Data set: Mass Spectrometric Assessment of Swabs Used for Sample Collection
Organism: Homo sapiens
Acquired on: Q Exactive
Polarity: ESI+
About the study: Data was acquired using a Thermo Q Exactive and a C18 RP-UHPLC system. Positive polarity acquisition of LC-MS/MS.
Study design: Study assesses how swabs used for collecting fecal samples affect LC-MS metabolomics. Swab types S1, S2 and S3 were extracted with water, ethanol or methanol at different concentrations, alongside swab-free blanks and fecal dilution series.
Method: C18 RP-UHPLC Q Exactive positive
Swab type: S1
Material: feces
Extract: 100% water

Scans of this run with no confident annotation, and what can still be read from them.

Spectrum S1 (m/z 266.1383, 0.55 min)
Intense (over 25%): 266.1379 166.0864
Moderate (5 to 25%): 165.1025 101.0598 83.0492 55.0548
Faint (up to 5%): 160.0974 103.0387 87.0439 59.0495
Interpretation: Composition C14H20NO4+; not identified further. A better scan would help confirm this.
Peaks: 55.0548 C4H7+; 59.0495 C3H7O+; 83.0492 C5H7O+ (loss of C9H13NO3); 87.0439 C4H7O2+ (loss of C10H13NO2); 101.0598 C5H9O2+ (loss of C9H11NO2); 103.0387 C4H7O3+ (loss of C10H13NO); 160.0974 C7H14NO3+ (loss of C7H6O); 166.0864 C9H12NO2+ (loss of C5H8O2); 266.1379 precursor

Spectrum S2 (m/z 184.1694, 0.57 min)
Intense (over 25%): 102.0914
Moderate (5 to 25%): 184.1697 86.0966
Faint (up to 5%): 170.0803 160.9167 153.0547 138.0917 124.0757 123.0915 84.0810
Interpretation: Ion C11H22NO+, likely [M+H]+ of C11H21NO; structure open.
Peaks: 86.0966 C5H12N+ (loss of C6H10O); 102.0914 C5H12NO+ (loss of C6H10); 184.1697 precursor

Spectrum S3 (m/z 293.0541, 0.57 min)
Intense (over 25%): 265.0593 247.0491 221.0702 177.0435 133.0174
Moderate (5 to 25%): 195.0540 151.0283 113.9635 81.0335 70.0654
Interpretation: Probably not a sample metabolite as such: calcium adduct ion, CaC9H17O8+.

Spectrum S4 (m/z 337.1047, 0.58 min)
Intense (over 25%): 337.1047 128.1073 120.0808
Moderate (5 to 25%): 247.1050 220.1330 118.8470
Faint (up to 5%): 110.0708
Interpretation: By mass alone: 128.1073 C7H14NO+, 120.0808 C8H10N+, 110.0708 C5H8N3+. Commonly read as 120.0808 (phenylalanine immonium), though other structures fit.

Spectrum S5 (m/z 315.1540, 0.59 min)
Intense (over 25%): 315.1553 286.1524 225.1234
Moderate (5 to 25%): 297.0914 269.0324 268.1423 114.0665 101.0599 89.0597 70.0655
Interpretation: Tentative composition C14H23N2O6+.
Peaks: 70.0655 C4H8N+; 89.0597 C4H9O2+; 101.0599 C5H9O2+; 225.1234 C11H17N2O3+ (loss of C3H6O3); 268.1423 C13H20N2O4+•; 286.1524 C13H22N2O5+•; 315.1553 precursor

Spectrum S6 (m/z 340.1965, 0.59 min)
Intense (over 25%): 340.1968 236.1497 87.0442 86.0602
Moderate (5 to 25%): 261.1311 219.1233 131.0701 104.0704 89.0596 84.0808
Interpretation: Tentative formulas, best first: C14H30NO8+ (81% of fragment height). Under C14H30NO8+: assigned ions: 236.1497 C10H22NO5+, 219.1233 C10H19O5+, 131.0701 C6H11O3+, 89.0596 C4H9O2+, 87.0442 C4H7O2+.

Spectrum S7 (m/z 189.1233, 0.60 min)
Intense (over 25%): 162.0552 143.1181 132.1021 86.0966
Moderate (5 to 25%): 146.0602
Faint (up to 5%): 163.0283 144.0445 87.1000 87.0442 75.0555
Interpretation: Ion C8H17N2O3+, likely [M+H]+ of C8H16N2O3; structure open. Likely class: Carboxylic acids and derivatives.
Peaks: 75.0555 C2H7N2O+ (loss of C6H10O2); 86.0966 C5H12N+ (loss of C3H5NO3); 132.1021 C6H14NO2+ (loss of C2H3NO); 143.1181 C7H15N2O+ (loss of CH2O2)
Ranked candidates for C8H16N2O3 [M+H]+: Gly-Leu, CC(C)CC(NC(=O)CN)C(=O)O, p=30%; Gly-Ile, CCC(C)C(NC(=O)CN)C(=O)O, p=5%; other, p=65%

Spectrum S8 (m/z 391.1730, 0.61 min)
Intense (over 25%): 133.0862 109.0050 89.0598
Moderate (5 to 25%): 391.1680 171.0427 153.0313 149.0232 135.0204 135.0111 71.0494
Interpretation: By mass alone: 89.0598 C4H9O2+, 71.0494 C4H7O+. Commonly read as 89.0598 (polyethylene glycol unit), though other structures fit.

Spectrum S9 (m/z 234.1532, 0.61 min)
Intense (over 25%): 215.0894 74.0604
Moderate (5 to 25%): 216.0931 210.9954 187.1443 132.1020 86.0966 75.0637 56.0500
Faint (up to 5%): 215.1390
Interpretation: Ion C10H21N2O4+, likely [M+H]+ of C10H20N2O4; structure open. Likely class: Carboxylic acids and derivatives. What was isolated is the M+1 isotope of that ion.

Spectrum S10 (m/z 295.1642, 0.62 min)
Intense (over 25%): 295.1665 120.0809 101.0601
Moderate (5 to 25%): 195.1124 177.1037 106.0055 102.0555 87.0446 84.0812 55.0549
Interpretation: Tentative composition C15H23N2O4+. A better scan would help confirm this.
Peaks: 55.0549 C4H7+; 84.0812 C5H10N+; 87.0446 C4H7O2+; 101.0601 C5H9O2+ (loss of C10H14N2O2); 102.0555 C4H8NO2+ (loss of C11H15NO2); 120.0809 C8H10N+ (loss of C7H13NO4); 195.1124 C10H15N2O2+ (loss of C5H8O2); 295.1665 precursor

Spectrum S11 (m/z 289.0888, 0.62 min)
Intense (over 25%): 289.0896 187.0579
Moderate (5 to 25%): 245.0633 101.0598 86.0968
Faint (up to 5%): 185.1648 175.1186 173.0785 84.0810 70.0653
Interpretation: By mass alone: 101.0598 C5H9O2+, 86.0968 C5H12N+.

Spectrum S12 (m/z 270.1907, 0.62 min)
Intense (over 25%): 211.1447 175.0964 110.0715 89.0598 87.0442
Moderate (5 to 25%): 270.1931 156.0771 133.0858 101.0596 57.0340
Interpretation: Tentative composition C11H28NO6+.
Peaks: 57.0340 C3H5O+; 87.0442 C4H7O2+ (loss of C7H21NO4); 89.0598 C4H9O2+ (loss of C7H19NO4); 101.0596 C5H9O2+ (loss of C6H19NO4); 175.0964 C8H15O4+ (loss of C3H13NO2); 270.1931 precursor

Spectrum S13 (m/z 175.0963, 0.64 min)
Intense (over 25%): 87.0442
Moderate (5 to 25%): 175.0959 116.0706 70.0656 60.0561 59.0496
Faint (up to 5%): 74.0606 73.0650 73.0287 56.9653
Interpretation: By mass alone: 116.0706 C5H10NO2+, 87.0442 C4H7O2+, 70.0656 C4H8N+, 59.0496 C3H7O+.

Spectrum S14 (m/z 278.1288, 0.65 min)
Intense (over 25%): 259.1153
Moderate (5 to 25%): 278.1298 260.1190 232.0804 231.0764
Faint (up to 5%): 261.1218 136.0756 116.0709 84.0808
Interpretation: Tentative composition C10H22NaO7+. What was isolated is the M+1 isotope of that ion.

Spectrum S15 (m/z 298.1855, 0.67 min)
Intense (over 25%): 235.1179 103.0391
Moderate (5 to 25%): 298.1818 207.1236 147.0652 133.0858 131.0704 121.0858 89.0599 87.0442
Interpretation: Ion C12H28NO7+, likely [M+NH4]+ of C12H24O7; structure open.
Peaks: 87.0442 C4H7O2+; 89.0599 C4H9O2+; 103.0391 C4H7O3+ (loss of C8H21NO4); 121.0858 C5H13O3+ (loss of C7H15NO4); 131.0704 C6H11O3+ (loss of C6H17NO4); 147.0652 C6H11O4+ (loss of C6H17NO3); 207.1236 C9H19O5+ (loss of C3H9NO2); 235.1179 C10H19O6+ (loss of C2H9NO)

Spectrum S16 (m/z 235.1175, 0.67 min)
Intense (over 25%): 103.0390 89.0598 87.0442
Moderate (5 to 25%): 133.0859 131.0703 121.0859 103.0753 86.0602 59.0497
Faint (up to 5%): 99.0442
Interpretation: Ion C10H19O6+, likely [M+H]+ of C10H18O6; structure open.
Peaks: 59.0497 C3H7O+ (loss of C7H12O5); 87.0442 C4H7O2+ (loss of C6H12O4); 89.0598 C4H9O2+ (loss of C6H10O4); 99.0442 C5H7O2+ (loss of C5H12O4); 103.0390 C4H7O3+ (loss of C6H12O3); 103.0753 C5H11O2+ (loss of C5H8O4); 121.0859 C5H13O3+ (loss of C5H6O3); 131.0703 C6H11O3+ (loss of C4H8O3)
Ranked candidates: O=C1COCCOCCOCCOCCO1 as [M+H]+ (in silico), p=12%; O=C(CO)OCCOCCOCCOCCO as [M+H-H2O]+, p=5%; other, p=83%

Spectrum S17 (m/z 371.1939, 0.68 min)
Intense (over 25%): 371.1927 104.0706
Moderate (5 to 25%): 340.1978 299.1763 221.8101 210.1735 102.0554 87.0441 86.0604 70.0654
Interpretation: By mass alone: 104.0706 C4H10NO2+, 102.0554 C4H8NO2+, 87.0441 C4H7O2+, 86.0604 C4H8NO+, 70.0654 C4H8N+.

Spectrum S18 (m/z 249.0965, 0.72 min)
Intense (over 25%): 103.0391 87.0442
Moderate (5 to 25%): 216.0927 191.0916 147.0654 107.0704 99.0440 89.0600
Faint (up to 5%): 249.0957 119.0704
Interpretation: Ion C10H17O7+, likely [M+H]+ of C10H16O7; structure open.
Peaks: 87.0442 C4H7O2+ (loss of C6H10O5); 89.0600 C4H9O2+ (loss of C6H8O5); 99.0440 C5H7O2+ (loss of C5H10O5); 103.0391 C4H7O3+ (loss of C6H10O4); 107.0704 C4H11O3+ (loss of C6H6O4); 147.0654 C6H11O4+ (loss of C4H6O3); 191.0916 C8H15O5+ (loss of C2H2O2); 249.0957 precursor
Ranked candidates for C10H16O7 [M+H]+: 1,4,7,10,13-pentaoxacyclopentadecane-2,6-dione, O=C1COCC(=O)OCCOCCOCCO1, p=19%; 1,4,7,10,13-pentaoxacyclopentadecane-2,12-dione, O=C1COCCOCCOCC(=O)OCCO1, p=4%; O=C1COCCOCCOCCOC(=O)CO1 (in silico), p=3%; O=C1COCCOCC(=O)OCCOCCO1 (in silico), p=3%; other, p=71%

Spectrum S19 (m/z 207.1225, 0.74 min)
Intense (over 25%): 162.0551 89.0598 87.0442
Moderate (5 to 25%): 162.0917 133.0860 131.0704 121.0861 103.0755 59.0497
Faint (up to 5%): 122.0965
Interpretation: Composition C9H19O5+; not identified further.
Peaks: 59.0497 C3H7O+ (loss of C6H12O4); 87.0442 C4H7O2+ (loss of C5H12O3); 89.0598 C4H9O2+ (loss of C5H10O3); 103.0755 C5H11O2+ (loss of C4H8O3); 121.0861 C5H13O3+ (loss of C4H6O2); 131.0704 C6H11O3+ (loss of C3H8O2)

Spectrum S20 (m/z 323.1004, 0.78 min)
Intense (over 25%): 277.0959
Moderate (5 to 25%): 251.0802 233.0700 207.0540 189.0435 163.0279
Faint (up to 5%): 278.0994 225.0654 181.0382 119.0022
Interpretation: Reads as metal adduct ion.

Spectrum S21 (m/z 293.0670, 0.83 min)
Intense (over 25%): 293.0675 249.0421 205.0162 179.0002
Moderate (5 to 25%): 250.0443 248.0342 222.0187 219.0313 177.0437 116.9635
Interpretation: Probably not a sample metabolite as such: iron adduct ion, FeC8H19N3O5+.

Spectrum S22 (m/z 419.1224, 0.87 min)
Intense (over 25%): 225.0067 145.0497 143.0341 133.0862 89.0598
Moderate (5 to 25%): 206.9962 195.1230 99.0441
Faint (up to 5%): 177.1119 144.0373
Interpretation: Tentative composition C14H27O12S+. A better scan would help confirm this.
Peaks: 89.0598 C4H9O2+; 99.0441 C5H7O2+; 143.0341 C6H7O4+; 145.0497 C6H9O4+; 195.1230 C8H19O5+; 206.9962 C6H7O6S+; 225.0067 C6H9O7S+ (loss of C8H18O5)

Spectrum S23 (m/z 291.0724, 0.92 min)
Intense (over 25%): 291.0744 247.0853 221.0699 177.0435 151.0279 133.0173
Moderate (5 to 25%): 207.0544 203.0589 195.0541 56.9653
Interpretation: Probably not a sample metabolite as such: calcium adduct ion, CaC8H20O7Na+.

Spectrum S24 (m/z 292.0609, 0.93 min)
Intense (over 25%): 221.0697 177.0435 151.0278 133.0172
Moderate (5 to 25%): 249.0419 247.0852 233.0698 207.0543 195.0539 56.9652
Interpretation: Probably not a sample metabolite as such: calcium adduct ion, CaC11H14N3O4+.

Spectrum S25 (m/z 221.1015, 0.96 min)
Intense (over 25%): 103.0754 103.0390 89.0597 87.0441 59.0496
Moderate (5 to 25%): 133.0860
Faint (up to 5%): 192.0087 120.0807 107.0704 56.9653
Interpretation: Ion C9H17O6+, likely [M+H]+ of C9H16O6; structure open.
Peaks: 59.0496 C3H7O+ (loss of C6H10O5); 87.0441 C4H7O2+ (loss of C5H10O4); 89.0597 C4H9O2+ (loss of C5H8O4); 103.0390 C4H7O3+ (loss of C5H10O3); 103.0754 C5H11O2+ (loss of C4H6O4)

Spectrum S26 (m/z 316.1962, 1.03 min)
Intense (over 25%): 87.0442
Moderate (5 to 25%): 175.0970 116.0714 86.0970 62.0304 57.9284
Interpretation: Tentative composition C12H30NO8+. This ion alone may not settle the call.
Peaks: 86.0970 C5H12N+; 87.0442 C4H7O2+; 116.0714 C5H10NO2+

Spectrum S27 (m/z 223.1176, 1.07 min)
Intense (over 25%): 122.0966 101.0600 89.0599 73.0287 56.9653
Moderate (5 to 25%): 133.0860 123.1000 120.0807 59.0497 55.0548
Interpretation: Tentative composition C9H19O6+.

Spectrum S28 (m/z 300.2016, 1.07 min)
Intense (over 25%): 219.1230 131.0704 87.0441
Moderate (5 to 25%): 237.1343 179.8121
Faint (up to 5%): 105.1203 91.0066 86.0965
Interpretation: Tentatively Hexaethylene glycol, OCCOCCOCCOCCOCCOCCO or a related isomer (C12H26O7, [M+NH4]+).
Peaks: 87.0441 C4H7O2+; 131.0704 C6H11O3+ (loss of C6H19NO4); 219.1230 C10H19O5+ (loss of C2H11NO2); 237.1343 C10H21O6+ (loss of C2H9NO)
Ranked candidates for C12H26O7 [M+NH4]+: Hexaethylene glycol, OCCOCCOCCOCCOCCOCCO, p=38%; other, p=62%

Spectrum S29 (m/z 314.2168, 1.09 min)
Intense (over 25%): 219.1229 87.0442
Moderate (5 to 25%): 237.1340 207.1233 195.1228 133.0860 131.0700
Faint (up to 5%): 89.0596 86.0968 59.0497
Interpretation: Tentative composition C13H32NO7+. The call may need more than this one scan.
Peaks: 87.0442 C4H7O2+; 131.0700 C6H11O3+ (loss of C7H21NO4); 195.1228 C8H19O5+ (loss of C5H13NO2); 219.1229 C10H19O5+ (loss of C3H13NO2); 237.1340 C10H21O6+ (loss of C3H11NO)
Ranked candidates for C13H28O7 [M+NH4]+: hexaethylene glycol monomethyl ether, COCCOCCOCCOCCOCCOCCO, p=21%; OCCCOCCOCCOCCOCCOCCO, p=4%; other, p=75%

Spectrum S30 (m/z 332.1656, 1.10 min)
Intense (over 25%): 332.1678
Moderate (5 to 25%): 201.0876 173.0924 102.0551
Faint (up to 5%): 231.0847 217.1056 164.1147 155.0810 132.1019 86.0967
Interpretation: By mass alone: 173.0924 C7H13N2O3+, 132.1019 C6H14NO2+, 102.0551 C4H8NO2+, 86.0967 C5H12N+. Commonly read as 86.0967 (leucine or isoleucine immonium), though other structures fit.

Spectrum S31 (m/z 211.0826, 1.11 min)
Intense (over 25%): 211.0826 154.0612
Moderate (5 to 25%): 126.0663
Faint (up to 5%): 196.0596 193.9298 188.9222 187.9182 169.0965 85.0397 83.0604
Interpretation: Likely 1,3,7-trimethyluric acid, Cn1c(=O)c2c(nc(O)n2C)n(C)c1=O (C8H10N4O3, [M+H]+). Likely class: Imidazopyrimidines.
Peaks: 85.0397 C3H5N2O+ (loss of C5H6N2O2); 126.0663 C5H8N3O+ (loss of C3H3NO2); 154.0612 C6H8N3O2+ (loss of C2H3NO); 196.0596 C7H8N4O3+•; 211.0826 precursor
Ranked candidates for C8H10N4O3 [M+H]+: 1,3,7-trimethyluric acid, Cn1c(=O)c2c(nc(O)n2C)n(C)c1=O, p=82%; 1,7,9-trimethyl-3H-purine-2,6,8-trione, Cn1c(=O)[nH]c2c(c1=O)n(C)c(=O)n2C, p=4%; other, p=14%

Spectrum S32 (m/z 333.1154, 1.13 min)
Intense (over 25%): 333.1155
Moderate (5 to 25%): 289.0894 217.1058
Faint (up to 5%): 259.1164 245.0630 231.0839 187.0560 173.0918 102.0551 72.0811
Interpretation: Tentative composition C12H22NaO9+. A better scan would help confirm this.
Peaks: 217.1058 C8H18NaO5+ (loss of C4H4O4); 231.0839 C8H16NaO6+ (loss of C4H6O3); 245.0630 C8H14NaO7+ (loss of C4H8O2); 259.1164 C10H20NaO6+ (loss of C2H2O3); 289.0894 C10H18NaO8+ (loss of C2H4O); 333.1155 precursor

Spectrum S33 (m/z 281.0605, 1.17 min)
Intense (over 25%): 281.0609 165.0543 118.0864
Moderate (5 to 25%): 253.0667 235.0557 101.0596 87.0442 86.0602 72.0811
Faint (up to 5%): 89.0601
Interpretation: Losses from the precursor: CO to 253.0667, CH2O2 to 235.0557. By mass alone: 101.0596 C5H9O2+, 89.0601 C4H9O2+, 87.0442 C4H7O2+, 86.0602 C4H8NO+, 72.0811 C4H10N+.

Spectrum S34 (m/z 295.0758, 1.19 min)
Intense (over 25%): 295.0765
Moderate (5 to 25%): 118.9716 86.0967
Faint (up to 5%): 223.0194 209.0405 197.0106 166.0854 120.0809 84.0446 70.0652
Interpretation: By mass alone: 120.0809 C8H10N+, 86.0967 C5H12N+, 84.0446 C4H6NO+, 70.0652 C4H8N+. Commonly read as 86.0967 (leucine or isoleucine immonium), though other structures fit.
